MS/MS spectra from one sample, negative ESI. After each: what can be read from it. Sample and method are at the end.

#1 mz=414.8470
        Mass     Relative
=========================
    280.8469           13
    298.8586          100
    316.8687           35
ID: Likely inorganic or metal-containing ion. Confidence 0.80.

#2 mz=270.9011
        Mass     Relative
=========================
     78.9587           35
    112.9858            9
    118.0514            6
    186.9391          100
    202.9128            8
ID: Likely inorganic or metal-containing ion. Confidence 0.80.

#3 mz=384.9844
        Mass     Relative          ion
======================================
     78.9586           59       O3P-
     79.0550           25      C6H7-
     79.9571           12
    111.0201           11  C4H3N2O2-
    143.0508            7
    158.9257           27
    168.9967           32
    187.0404           35 C7H10NO3P-•
    204.0485            5
    267.7797            7
    272.9574           71  C5H7O9P2-
    341.3039            6
    384.9846          100 C9H11N2O11P2- (precursor)
ID: Ion formula probably C9H11N2O11P2-. Confidence 0.63.
Chance of each structure for C9H12N2O11P2 [M-H]-: O=C1CC(n2ccc(=O)[nH]c2=O)OC1COP(=O)(O)OP(=O)(O)O 0.09; O=c1ccn(C2OC(COP(=O)(O)OP(=O)(O)O)=CC2O)c(=O)[nH]1 0.04; O=c1ccn(C2OC(COP(=O)(O)O)C3OP(=O)(O)OC32)c(=O)[nH]1 0.04; none of these 0.83

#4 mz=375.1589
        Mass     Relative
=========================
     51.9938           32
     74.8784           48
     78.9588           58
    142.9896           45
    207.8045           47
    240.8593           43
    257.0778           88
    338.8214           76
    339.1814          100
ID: Composition C18H28ClO6-; not identified further. This ion alone may not settle the call.

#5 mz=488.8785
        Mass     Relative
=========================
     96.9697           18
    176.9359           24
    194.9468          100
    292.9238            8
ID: Likely inorganic or metal-containing ion. Confidence 0.80.

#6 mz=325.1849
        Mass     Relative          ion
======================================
    122.1019            1
    183.0127            4   C8H7O3S-
    268.7678            1
    325.1844          100 C18H29O3S- (precursor)
ID: Ion formula probably C18H29O3S-. Confidence 0.54.
Chance of each structure for C18H30O3S [M-H]-: Dodecylbenzenesulfonic acid, CCCCCCCCCCCCc1ccc(S(=O)(=O)O)cc1 0.32; none of these 0.68

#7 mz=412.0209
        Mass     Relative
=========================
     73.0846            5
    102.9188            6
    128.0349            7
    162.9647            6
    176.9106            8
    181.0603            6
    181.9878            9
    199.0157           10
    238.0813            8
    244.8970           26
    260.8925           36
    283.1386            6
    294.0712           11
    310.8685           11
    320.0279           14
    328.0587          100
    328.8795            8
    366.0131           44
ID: Precursor loses CH2O2 to 366.0131. No confident formula. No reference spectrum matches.

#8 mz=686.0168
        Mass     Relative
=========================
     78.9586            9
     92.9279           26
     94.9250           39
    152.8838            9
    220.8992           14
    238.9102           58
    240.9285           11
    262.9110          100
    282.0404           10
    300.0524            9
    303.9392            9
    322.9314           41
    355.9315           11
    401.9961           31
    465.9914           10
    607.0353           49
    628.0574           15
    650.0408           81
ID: Likely inorganic or metal-containing ion. Confidence 0.80.

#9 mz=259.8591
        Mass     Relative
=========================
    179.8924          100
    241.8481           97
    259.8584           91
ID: Likely inorganic or metal-containing ion. Confidence 0.65.

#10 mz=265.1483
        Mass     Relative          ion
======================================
     96.9602           27      HO4S-
    243.7889            1
    265.1481          100 C12H25O4S- (precursor)
ID: Ion formula probably C12H25O4S-. Likely class: Organic sulfuric acids and derivatives. Confidence 0.60.
Chance of each structure for C12H26O4S [M-H]-: Dodecyl sulfate, CCCCCCCCCCCCOS(=O)(=O)O 0.30; none of these 0.70

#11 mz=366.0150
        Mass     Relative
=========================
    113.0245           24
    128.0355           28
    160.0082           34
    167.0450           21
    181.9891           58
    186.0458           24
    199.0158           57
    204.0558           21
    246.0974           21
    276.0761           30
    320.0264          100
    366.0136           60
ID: No confident formula. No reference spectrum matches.

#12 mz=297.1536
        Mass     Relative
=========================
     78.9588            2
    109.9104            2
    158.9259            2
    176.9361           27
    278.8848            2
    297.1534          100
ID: Likely inorganic or metal-containing ion. Confidence 0.80.

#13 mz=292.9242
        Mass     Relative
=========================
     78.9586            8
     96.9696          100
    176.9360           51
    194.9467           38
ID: Likely inorganic or metal-containing ion. Confidence 0.80.

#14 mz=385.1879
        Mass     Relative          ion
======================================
    112.9856          100
    119.9440           13
    221.1190           72  C13H17O3-
    339.1813           78 C18H27O6- (loss of CH2O2)
ID: Composition C19H29O8-; not identified further. This ion alone may not settle the call. Confidence 0.96.

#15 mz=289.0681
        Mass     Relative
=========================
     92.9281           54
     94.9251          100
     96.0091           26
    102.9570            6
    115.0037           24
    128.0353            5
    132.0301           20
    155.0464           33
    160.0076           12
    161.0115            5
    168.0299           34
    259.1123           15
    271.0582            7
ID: No confident formula. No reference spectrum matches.

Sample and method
Sample origin: Homo sapiens
Mass spectrometer: Thermo Q Exactive Orbitrap
Material: LNCaP AI cells
Method: negative polarity, reversed-phase C18
Strain: LNCaP AI
Extract: butanol-methanol (1:1)
Sample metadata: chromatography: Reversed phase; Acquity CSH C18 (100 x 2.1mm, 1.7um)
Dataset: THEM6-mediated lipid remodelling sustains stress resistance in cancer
